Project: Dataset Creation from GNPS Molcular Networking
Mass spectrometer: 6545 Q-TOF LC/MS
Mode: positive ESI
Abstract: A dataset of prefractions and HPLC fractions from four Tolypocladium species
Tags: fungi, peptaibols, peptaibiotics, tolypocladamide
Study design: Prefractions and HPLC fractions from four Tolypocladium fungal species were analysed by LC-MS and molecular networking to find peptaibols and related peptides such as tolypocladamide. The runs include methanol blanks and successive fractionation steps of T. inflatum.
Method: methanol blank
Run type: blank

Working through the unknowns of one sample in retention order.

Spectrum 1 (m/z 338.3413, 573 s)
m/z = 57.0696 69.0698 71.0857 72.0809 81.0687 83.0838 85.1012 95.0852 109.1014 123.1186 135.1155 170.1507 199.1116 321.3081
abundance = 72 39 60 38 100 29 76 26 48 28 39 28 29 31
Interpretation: The ion is C22H44NO+.

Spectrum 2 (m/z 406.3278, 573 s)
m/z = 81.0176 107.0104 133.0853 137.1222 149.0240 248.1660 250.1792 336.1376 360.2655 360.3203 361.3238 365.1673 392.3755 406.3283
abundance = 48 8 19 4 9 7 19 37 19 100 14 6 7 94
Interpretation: Best ion formula, uncertain: C23H45NNaO3+. Another ion of the same compound would help confirm this.

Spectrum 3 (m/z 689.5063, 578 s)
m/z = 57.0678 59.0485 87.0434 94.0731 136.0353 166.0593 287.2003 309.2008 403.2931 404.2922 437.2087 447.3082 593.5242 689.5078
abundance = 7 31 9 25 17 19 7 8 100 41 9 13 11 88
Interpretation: By mass alone: 87.0434 C4H7O2+, 59.0485 C3H7O+.
